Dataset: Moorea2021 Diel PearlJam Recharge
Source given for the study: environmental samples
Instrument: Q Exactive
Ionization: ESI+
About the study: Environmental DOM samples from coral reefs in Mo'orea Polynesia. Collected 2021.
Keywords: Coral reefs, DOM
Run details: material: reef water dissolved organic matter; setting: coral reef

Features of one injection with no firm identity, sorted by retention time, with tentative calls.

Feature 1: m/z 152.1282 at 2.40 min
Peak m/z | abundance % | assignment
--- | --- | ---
89.0598 | 100.0 | C4H9O2+ (loss of C2H9NO)
117.0910 | 24.8 | C6H13O2+ (loss of H2O + NH3)
135.1016 | 97.6 | C6H15O3+ (loss of NH3)
Best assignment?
[M+NH4]+ of C6H14O3, probably 2-(2-Ethoxyethoxy)ethanol, CCOCCOCCO. Likely class: Organooxygen compounds. (p = 0.77).
Chance of each structure for C6H14O3 [M+NH4]+: 77% 2-(2-Ethoxyethoxy)ethanol, CCOCCOCCO | 23% something else

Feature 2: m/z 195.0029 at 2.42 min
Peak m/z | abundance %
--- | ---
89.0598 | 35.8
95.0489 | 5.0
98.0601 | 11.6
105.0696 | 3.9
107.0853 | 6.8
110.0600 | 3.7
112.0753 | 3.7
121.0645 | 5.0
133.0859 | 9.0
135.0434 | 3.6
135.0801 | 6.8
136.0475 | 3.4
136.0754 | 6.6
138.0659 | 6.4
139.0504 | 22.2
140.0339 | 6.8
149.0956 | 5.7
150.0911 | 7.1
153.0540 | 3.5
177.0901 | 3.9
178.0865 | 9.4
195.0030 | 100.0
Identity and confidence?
No formula scored well. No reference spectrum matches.

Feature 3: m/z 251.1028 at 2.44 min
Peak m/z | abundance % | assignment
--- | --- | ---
88.0395 | 22.3 | C3H6NO2+
146.0601 | 100.0 | C9H8NO+
215.0827 | 4.5 | C12H11N2O2+ (loss of 2 H2O)
233.0952 | 4.8 | 
233.1289 | 9.1 | 
233.1558 | 4.6 | 
234.1124 | 4.2 | 
251.1029 | 27.3 | C12H15N2O4+ (precursor)
Best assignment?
Ion C12H15N2O4+, likely [M+H]+ of C12H14N2O4; structure open. (p = 0.78).
Chance of each structure for C12H14N2O4 [M+H]+: 10% COC(=O)C(N)CC1(O)C(=O)Nc2ccccc21 (in silico) | 90% something else

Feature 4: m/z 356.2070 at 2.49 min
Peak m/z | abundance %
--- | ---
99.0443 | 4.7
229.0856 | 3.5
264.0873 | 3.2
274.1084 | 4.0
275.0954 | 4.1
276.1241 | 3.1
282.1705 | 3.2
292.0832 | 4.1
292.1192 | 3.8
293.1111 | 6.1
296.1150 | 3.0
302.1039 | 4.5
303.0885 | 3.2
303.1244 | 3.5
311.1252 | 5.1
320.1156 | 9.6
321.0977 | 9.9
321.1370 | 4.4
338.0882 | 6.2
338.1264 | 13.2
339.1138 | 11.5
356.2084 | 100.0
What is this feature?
Reads as metal adduct ion. (p = 0.53)

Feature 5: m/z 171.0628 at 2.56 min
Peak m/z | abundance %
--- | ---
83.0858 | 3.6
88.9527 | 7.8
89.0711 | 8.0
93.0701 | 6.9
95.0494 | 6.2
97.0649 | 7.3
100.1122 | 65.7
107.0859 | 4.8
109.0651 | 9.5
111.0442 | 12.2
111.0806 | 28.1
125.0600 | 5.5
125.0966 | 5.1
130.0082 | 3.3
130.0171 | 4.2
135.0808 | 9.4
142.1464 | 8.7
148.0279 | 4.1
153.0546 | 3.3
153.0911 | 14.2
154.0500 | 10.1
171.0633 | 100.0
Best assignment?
Tentative composition C6H12NaO4+. The call may need more than this one scan.

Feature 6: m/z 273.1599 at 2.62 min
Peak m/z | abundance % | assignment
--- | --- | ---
83.0493 | 5.1 | C5H7O+
87.0441 | 9.4 | C4H7O2+
88.0474 | 5.2 | 
97.0649 | 5.7 | C6H9O+
109.0648 | 5.0 | C7H9O+
111.0441 | 6.4 | C6H7O2+
123.0806 | 5.1 | C8H11O+
128.1435 | 16.3 | 
135.0802 | 7.3 | C9H11O+
146.9739 | 5.7 | 
163.0751 | 5.9 | C10H11O2+
169.0977 | 8.9 | C8H13N2O2+
191.0712 | 7.1 | 
210.1131 | 6.5 | 
226.1104 | 28.9 | C14H14N2O+•
228.1234 | 6.6 | 
228.1797 | 6.9 | 
240.1257 | 30.0 | C15H16N2O+•
255.0852 | 6.0 | 
255.1102 | 4.9 | 
255.1503 | 56.4 | C16H19N2O+ (loss of H2O)
273.1602 | 100.0 | C16H21N2O2+ (precursor)
Annotation?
Ion C16H21N2O2+, likely [M+H]+ of C16H20N2O2; structure open. (p = 0.80)

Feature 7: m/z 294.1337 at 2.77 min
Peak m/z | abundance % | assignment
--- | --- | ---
96.0809 | 18.1 | C6H10N+
102.0551 | 26.2 | C4H8NO2+
114.0914 | 12.2 | C6H12NO+
141.0548 | 8.7 | C7H9O3+
159.0654 | 8.7 | C7H11O4+
165.0911 | 8.9 | C10H13O2+
177.0761 | 23.5 | C7H13O5+
181.0624 | 6.9 | 
213.0762 | 7.3 | C10H13O5+ (loss of C5H7N)
230.1186 | 6.5 | C14H16NO2+ (loss of CH2O2 + H2O)
230.1543 | 12.3 | 
241.0709 | 6.7 | 
241.1069 | 7.0 | C12H17O5+ (loss of C3H3N)
248.1283 | 6.7 | C14H18NO3+ (loss of CH2O2)
248.1653 | 10.8 | 
249.1243 | 7.1 | 
266.1389 | 9.0 | C14H20NO4+ (loss of CO)
276.0876 | 7.6 | 
276.1237 | 17.9 | C15H18NO4+ (loss of H2O)
276.1602 | 28.5 | 
277.1182 | 15.7 | 
294.1353 | 100.0 | C15H20NO5+ (precursor)
What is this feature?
Ion C15H20NO5+, likely [M+H]+ of C15H19NO5; structure open. (p = 0.82)

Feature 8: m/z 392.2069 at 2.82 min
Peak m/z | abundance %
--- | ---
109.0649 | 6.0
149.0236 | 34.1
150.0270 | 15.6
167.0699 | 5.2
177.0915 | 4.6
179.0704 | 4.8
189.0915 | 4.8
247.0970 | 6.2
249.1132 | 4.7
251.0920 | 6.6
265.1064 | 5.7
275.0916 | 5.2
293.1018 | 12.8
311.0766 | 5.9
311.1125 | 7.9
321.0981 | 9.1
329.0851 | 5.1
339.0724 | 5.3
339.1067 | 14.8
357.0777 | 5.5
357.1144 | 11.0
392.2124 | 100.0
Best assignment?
Fragments with one fitting formula: 109.0649 C7H9O+. No formula scored well. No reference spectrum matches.

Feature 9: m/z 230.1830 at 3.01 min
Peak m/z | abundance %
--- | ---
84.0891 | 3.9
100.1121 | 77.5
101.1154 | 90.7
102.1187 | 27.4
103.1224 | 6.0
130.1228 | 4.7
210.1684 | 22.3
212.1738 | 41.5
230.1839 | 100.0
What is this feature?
No formula scored well. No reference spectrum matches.

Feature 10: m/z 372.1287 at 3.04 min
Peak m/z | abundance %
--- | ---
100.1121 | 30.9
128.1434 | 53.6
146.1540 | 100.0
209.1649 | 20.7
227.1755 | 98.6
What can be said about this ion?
Composition C16H22NO9+; not identified further. This scan alone may not settle the call.

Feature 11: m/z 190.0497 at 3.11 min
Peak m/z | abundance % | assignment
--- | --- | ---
95.0492 | 19.9 | 
113.0600 | 7.1 | 
137.0596 | 10.1 | 
155.0707 | 8.9 | 
162.0551 | 100.0 | C9H8NO2+ (loss of CO)
173.0812 | 9.3 | 
190.0498 | 89.4 | C10H8NO3+ (precursor)
Which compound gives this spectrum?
Tentatively Kynurenic acid, O=C(O)c1cc(=O)c2ccccc2[nH]1 (C10H7NO3, [M+H]+). (p = 0.62).
Chance of each structure for C10H7NO3 [M+H]+: 62% Kynurenic acid, O=C(O)c1cc(=O)c2ccccc2[nH]1 | 6% 8-hydroxy-2-quinolinecarboxylic acid, O=C(O)c1ccc2cccc(O)c2n1 | 32% something else

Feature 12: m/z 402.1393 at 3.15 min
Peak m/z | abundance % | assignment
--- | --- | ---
98.0965 | 30.5 | 
128.1434 | 57.4 | 
146.1540 | 100.0 | 
215.1065 | 16.8 | C14H15O2+
225.1600 | 37.5 | 
247.0969 | 16.6 | C14H15O4+
259.0963 | 17.4 | C15H15O4+
261.0759 | 17.3 | C14H13O5+
275.0917 | 27.8 | C15H15O5+
285.1125 | 18.3 | 
303.0867 | 34.3 | C16H15O6+ (loss of CH9NO4)
303.1228 | 30.1 | 
321.0976 | 57.2 | C16H17O7+ (loss of CH7NO3)
321.1340 | 25.4 | 
331.0819 | 19.4 | C17H15O7+ (loss of H9NO3)
331.1179 | 31.9 | 
339.1075 | 29.4 | C16H19O8+ (loss of CH5NO2)
349.0919 | 53.5 | C17H17O8+ (loss of 2 H2O + NH3)
349.1295 | 54.5 | 
367.1024 | 83.1 | C17H19O9+ (loss of H2O + NH3)
367.1405 | 39.8 | 
385.1080 | 31.8 | 
Best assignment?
Composition C17H24NO10+; not identified further. (p = 1.00)

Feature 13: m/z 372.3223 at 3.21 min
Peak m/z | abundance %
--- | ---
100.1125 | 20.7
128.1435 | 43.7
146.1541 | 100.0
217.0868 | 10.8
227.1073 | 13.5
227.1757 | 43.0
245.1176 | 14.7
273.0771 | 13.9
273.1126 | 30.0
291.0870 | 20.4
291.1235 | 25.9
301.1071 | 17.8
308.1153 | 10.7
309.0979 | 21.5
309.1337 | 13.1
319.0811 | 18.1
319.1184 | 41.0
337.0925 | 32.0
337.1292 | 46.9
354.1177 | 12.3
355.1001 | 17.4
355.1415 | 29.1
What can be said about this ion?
Fragments with one fitting formula: 146.1541 C8H20NO+, 128.1435 C8H18N+, 100.1125 C6H14N+. No formula scored well. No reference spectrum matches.

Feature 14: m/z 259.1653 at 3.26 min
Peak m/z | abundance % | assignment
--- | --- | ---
83.0857 | 5.8 | C6H11+
86.0966 | 33.0 | C5H12N+
87.0807 | 4.8 | C5H11O+
100.0394 | 5.2 | C4H6NO2+
100.1122 | 100.0 | C6H14N+
111.0442 | 13.4 | C6H7O2+
114.0915 | 45.0 | C6H12NO+
117.1389 | 8.2 | C6H17N2+
128.0705 | 10.8 | C6H10NO2+
129.0549 | 4.3 | C6H9O3+
140.0707 | 4.1 | C7H10NO2+
142.1229 | 15.5 | C8H16NO+
168.1388 | 13.2 | C10H18NO+ (loss of C2H5NO3)
182.1174 | 8.4 | C10H16NO2+ (loss of C2H7NO2)
186.1489 | 12.3 | C10H20NO2+ (loss of C2H3NO2)
196.1332 | 33.8 | C11H18NO2+ (loss of CH5NO2)
199.1443 | 19.6 | C10H19N2O2+ (loss of C2H4O2)
209.1651 | 22.7 | 
210.1494 | 5.9 | 
214.1439 | 72.7 | C11H20NO3+ (loss of CH3NO)
227.1762 | 9.1 | 
241.1551 | 39.0 | C12H21N2O3+ (loss of H2O)
Best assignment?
Ion C12H23N2O4+, likely [M+H]+ of C12H22N2O4; structure open. Likely class: Fatty Acyls. This scan alone may not settle the call. (p = 0.87)

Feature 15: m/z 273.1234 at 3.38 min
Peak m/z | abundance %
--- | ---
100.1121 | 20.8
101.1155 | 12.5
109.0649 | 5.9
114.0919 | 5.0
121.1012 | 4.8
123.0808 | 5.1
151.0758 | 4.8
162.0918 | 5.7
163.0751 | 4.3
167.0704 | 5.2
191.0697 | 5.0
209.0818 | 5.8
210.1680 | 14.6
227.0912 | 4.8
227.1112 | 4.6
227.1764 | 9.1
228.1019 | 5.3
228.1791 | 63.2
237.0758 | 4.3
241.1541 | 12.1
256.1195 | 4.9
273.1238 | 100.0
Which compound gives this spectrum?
Composition C15H17N2O3+; not identified further. This scan alone may not settle the call.

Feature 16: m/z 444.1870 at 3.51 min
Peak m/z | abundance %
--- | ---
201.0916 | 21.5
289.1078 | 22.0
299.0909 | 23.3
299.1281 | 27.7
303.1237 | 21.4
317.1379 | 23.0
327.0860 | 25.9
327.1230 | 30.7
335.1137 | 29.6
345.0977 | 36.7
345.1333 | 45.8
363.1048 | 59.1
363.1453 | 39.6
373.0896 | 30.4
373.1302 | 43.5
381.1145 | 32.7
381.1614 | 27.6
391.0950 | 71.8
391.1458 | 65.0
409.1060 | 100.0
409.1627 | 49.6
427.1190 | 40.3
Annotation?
Ion C20H30NO10+, likely [M+NH4]+ of C20H26O10; structure open.

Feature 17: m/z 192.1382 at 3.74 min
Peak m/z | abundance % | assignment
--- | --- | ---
100.0757 | 5.7 | C5H10NO+ (loss of C7H8)
119.0492 | 100.0 | C8H7O+ (loss of C4H11N)
150.0915 | 11.6 | C9H12NO+ (loss of C3H6)
192.1379 | 85.2 | C12H18NO+ (precursor)
Which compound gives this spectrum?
Tentatively DEET, CCN(CC)C(=O)c1cccc(C)c1 (C12H17NO, [M+H]+). Likely class: Benzene and substituted derivatives. (p = 0.63).
Chance of each structure for C12H17NO [M+H]+: 63% DEET, CCN(CC)C(=O)c1cccc(C)c1 | 4% N,N-diethyl-4-methylbenzamide, CCN(CC)C(=O)c1ccc(C)cc1 | 3% N,N-diethyl-2-methylbenzamide, CCN(CC)C(=O)c1ccccc1C | 30% something else

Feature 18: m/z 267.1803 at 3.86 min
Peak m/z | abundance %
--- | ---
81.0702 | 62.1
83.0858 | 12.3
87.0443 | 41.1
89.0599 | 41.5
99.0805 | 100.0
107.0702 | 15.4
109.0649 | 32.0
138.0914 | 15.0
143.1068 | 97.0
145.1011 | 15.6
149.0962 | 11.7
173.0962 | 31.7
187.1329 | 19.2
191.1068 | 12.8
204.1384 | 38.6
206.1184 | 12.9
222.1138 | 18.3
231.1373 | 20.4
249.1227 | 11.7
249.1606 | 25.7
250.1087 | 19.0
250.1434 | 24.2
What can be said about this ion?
Fragments with one fitting formula: 138.0914 C8H12NO+, 107.0702 C4H11O3+, 89.0599 C4H9O2+. Ranked ion formulas (unconfirmed): C12H27O6+ 0.46. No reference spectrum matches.

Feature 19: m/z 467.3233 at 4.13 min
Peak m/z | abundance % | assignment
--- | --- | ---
96.0808 | 35.1 | C6H10N+
97.0650 | 14.0 | C6H9O+
100.1120 | 8.8 | C6H14N+
111.0439 | 4.4 | C6H7O2+
124.0766 | 4.8 | C7H10NO+
128.0709 | 5.5 | C6H10NO2+
135.0802 | 4.9 | C9H11O+
182.1544 | 9.5 | C11H20NO+
201.0900 | 4.7 | 
209.1653 | 14.6 | C12H21N2O+
210.1490 | 47.9 | C12H20NO2+
223.1456 | 5.4 | 
227.1752 | 9.1 | C12H23N2O2+
251.1437 | 5.2 | C18H19O+
336.2281 | 11.3 | C18H30N3O3+
337.2141 | 20.7 | 
354.2384 | 36.1 | C18H32N3O4+
432.1296 | 5.1 | 
449.1453 | 9.4 | 
449.3127 | 100.0 | C24H41N4O4+ (loss of H2O)
450.1396 | 5.5 | 
467.3268 | 19.8 | C24H43N4O5+ (precursor)
What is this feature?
Ion C24H43N4O5+, likely [M+H]+ of C24H42N4O5; structure open. Likely class: Lactams. (p = 0.86)

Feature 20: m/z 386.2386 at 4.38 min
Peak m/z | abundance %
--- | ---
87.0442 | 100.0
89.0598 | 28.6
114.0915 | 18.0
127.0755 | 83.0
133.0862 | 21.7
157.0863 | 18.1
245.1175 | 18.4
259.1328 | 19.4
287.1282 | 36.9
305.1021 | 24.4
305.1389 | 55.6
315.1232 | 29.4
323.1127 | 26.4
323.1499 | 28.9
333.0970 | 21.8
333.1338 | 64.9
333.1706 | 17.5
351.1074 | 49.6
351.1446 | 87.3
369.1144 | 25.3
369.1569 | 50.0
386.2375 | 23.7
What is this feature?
Ion C16H36NO9+, likely [M+NH4]+ of C16H32O9; structure open. Much of the strong signal is not assigned to this ion.

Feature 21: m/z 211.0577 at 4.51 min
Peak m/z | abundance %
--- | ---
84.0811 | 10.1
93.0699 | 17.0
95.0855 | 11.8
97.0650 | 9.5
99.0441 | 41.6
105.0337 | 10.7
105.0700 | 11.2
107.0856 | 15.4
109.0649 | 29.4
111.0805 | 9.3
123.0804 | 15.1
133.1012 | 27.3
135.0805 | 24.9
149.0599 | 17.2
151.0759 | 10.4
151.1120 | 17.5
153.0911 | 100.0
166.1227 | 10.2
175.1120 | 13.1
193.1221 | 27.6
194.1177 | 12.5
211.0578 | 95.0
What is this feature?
Fragments with one fitting formula: 111.0805 C7H11O+, 109.0649 C7H9O+, 99.0441 C5H7O2+, 97.0650 C6H9O+. No formula scored well. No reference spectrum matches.

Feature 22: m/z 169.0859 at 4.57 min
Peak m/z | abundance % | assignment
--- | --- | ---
81.0701 | 10.3 | C6H9+ (loss of C3H4O3)
93.0700 | 8.6 | C7H9+ (loss of C2H4O3)
95.0492 | 26.1 | C6H7O+ (loss of C3H6O2)
95.0856 | 6.4 | C7H11+ (loss of C2H2O3)
105.0699 | 10.0 | C8H9+ (loss of CH2O2 + H2O)
107.0856 | 100.0 | C8H11+ (loss of CH2O3)
109.0649 | 15.6 | C7H9O+ (loss of C2H4O2)
109.1012 | 10.9 | 
123.0804 | 9.3 | C8H11O+ (loss of CH2O2)
123.1168 | 17.2 | 
125.0598 | 4.8 | C7H9O2+ (loss of C2H4O)
128.1069 | 4.1 | 
133.0648 | 13.0 | C9H9O+ (loss of 2 H2O)
133.1011 | 4.6 | 
146.0298 | 5.3 | 
151.0392 | 4.4 | 
151.0756 | 10.1 | C9H11O2+ (loss of H2O)
151.1118 | 36.5 | 
Identity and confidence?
Ion C9H13O3+, likely [M+H]+ of C9H12O3; structure open. (p = 0.77)
